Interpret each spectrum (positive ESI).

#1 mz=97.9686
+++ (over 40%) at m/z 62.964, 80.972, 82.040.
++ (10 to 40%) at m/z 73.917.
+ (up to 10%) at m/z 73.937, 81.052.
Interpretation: Reads as inorganic or metal-containing ion. Confidence 0.80. Observed at 390 s.

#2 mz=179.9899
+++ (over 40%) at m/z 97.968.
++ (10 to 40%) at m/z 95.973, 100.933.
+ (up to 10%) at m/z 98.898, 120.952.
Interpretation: Reads as inorganic or metal-containing ion. Confidence 0.80. Observed at 391 s.

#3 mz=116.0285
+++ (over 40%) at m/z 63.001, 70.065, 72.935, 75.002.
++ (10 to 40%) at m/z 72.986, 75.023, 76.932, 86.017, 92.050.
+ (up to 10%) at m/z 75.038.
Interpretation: Mass differences fit CH2O to 86.017. Observed at 393 s.

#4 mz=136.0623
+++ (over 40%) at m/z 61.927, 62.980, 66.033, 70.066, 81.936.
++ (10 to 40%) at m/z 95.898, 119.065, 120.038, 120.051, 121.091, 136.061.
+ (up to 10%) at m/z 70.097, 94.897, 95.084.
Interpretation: Best ion formula, uncertain: C5H6N5+. A better scan would help confirm this. Much of the strong signal is not assigned to this ion. Observed at 394 s.

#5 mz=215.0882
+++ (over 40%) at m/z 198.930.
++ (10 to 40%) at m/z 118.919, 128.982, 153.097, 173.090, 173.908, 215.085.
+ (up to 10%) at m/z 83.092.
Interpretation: Best ion formula, uncertain: C14H15S+. A better scan would help confirm this. Much of the strong signal is not assigned to this ion. Observed at 398 s.

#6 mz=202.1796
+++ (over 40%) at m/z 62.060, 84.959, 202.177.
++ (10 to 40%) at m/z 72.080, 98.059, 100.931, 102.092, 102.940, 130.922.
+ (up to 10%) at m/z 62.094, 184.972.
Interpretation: Best ion formula, uncertain: C11H24NO2+. Observed at 401 s.

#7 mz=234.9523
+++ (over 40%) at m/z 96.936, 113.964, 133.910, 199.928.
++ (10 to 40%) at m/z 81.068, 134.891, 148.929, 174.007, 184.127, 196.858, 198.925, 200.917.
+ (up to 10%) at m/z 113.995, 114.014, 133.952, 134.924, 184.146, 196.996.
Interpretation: Reads as inorganic or metal-containing ion. Confidence 0.65. Observed at 402 s.

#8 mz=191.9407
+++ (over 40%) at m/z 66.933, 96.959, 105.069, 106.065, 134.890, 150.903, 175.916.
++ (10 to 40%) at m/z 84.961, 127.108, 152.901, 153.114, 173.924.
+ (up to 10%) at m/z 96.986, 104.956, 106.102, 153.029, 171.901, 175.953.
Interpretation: Reads as inorganic or metal-containing ion. Confidence 0.65. Observed at 404 s.

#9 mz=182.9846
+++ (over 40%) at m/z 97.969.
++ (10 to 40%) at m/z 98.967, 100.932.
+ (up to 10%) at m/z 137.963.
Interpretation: Reads as inorganic or metal-containing ion. Confidence 0.80. Observed at 406 s.

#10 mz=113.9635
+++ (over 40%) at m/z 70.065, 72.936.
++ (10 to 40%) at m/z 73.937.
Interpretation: Reads as inorganic or metal-containing ion. Confidence 0.65. Observed at 407 s.

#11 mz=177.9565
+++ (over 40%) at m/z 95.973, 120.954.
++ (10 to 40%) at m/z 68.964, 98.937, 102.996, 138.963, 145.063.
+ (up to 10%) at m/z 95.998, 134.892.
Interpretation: Reads as inorganic or metal-containing ion. A better scan would help confirm this. Confidence 0.78. Observed at 407 s.

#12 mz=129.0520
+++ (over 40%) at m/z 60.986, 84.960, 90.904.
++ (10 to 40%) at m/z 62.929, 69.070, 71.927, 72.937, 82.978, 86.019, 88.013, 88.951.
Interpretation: Reads as inorganic or metal-containing ion. A better scan would help confirm this. Confidence 0.78. Observed at 409 s.

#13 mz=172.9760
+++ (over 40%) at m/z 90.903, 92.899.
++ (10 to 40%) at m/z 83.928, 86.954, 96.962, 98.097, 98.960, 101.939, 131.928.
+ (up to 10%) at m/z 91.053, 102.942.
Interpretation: Reads as inorganic or metal-containing ion. Confidence 0.80. Observed at 409 s.

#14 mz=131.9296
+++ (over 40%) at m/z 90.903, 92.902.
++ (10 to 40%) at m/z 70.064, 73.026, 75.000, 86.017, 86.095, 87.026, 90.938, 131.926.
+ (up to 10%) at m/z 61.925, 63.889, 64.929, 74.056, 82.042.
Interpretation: Reads as inorganic or metal-containing ion. A better scan would help confirm this. Confidence 0.78. Observed at 412 s.

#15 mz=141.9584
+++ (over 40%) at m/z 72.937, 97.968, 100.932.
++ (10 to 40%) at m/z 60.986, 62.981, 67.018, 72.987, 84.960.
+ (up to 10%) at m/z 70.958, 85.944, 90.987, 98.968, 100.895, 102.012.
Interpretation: Reads as inorganic or metal-containing ion. Confidence 0.80. Observed at 415 s.

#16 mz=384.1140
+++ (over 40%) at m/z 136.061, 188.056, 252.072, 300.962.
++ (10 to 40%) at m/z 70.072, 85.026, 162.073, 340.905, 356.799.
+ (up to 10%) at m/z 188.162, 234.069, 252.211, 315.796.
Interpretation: [M+H]+ of C14H17N5O8, probably S-N6-succinyladenosine, O=C(O)CC(Nc1ncnc2c1ncn2C1OC(CO)C(O)C1O)C(=O)O. Confidence 0.83. Observed at 415 s.
Peaks: 136.061: C5H6N5+ protonated adenine | 188.056: C8H6N5O+ | 252.072: C9H10N5O4+ (*n1cnc2c(NC(CC(=O)O)C(=O)O)ncnc21)
Possible structures for C14H17N5O8 [M+H]+ (probability): S-N6-succinyladenosine, O=C(O)CC(Nc1ncnc2c1ncn2C1OC(CO)C(O)C1O)C(=O)O 0.83 | not listed 0.17

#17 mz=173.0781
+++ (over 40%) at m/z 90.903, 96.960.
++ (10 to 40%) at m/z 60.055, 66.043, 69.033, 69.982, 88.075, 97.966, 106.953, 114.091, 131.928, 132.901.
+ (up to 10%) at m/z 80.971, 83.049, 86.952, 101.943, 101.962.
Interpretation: Reads as inorganic or metal-containing ion. A better scan would help confirm this. Confidence 0.78. Observed at 415 s.

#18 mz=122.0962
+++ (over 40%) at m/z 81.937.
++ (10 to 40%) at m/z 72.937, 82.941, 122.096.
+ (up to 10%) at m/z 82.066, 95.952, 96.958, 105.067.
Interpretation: Reads as inorganic or metal-containing ion. Confidence 0.80. Observed at 417 s.

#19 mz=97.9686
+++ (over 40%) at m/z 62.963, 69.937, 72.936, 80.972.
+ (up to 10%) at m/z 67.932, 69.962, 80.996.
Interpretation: Reads as inorganic or metal-containing ion. A better scan would help confirm this. Confidence 0.78. Observed at 420 s.

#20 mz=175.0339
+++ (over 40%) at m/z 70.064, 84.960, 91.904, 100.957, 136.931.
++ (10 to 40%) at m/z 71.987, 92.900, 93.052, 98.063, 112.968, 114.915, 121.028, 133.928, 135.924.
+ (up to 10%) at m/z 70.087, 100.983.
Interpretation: Reads as inorganic or metal-containing ion. Confidence 0.65. Observed at 421 s.

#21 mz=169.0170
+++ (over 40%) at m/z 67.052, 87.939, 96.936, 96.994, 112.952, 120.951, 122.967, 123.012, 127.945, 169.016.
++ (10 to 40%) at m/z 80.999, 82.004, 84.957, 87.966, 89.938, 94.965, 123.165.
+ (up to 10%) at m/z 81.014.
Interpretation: Reads as inorganic or metal-containing ion. Confidence 0.65. Observed at 421 s.

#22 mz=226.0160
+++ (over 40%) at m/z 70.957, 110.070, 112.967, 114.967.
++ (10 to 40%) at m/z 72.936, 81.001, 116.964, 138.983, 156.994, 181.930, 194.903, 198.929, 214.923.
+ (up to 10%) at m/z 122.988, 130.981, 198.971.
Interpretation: Reads as inorganic or metal-containing ion. Confidence 0.65. Observed at 424 s.

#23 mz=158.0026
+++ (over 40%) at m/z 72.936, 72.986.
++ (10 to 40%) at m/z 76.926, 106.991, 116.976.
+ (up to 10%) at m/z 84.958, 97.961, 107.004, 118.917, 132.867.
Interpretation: Reads as inorganic or metal-containing ion. Confidence 0.80. Observed at 425 s.

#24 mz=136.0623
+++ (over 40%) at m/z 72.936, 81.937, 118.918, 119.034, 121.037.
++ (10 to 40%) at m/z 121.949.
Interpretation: Best ion formula, uncertain: C5H6N5+. A better scan would help confirm this. Much of the strong signal is not assigned to this ion. Observed at 426 s.

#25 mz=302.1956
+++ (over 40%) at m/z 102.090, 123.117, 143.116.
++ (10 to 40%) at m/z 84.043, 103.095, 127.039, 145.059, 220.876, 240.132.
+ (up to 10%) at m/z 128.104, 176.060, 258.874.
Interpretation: [M+H]+ of C15H27NO5; best candidate, uncertain: CC1(C)CC(OC(=O)CCC(=O)O)CC(C)(C)N1CCO. A better scan would help confirm this. Confidence 0.60. Observed at 428 s.
Peaks: 102.090: C5H12NO+ | 123.117: C9H15+ | 127.039: C6H7O3+
Possible structures for C15H27NO5 [M+H]+ (probability): CC1(C)CC(OC(=O)CCC(=O)O)CC(C)(C)N1CCO 0.60 | CC1(C)CC(O)CC(C)(C)N1CCOC(=O)CCC(=O)O 0.04 | CCON1C(C)(C)CC(OC(=O)CCC(=O)O)CC1(C)C 0.03 | CC(O)N1C(C)(C)CC(OC(=O)CCC(=O)O)CC1(C)C 0.03 | not listed 0.30

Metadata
Sample origin: Homo sapiens
Mass spectrometer: 6540 Q-TOF LC/MS
Time: 16 h
Treatment: anti-CD3/CD28 antibodies
Material: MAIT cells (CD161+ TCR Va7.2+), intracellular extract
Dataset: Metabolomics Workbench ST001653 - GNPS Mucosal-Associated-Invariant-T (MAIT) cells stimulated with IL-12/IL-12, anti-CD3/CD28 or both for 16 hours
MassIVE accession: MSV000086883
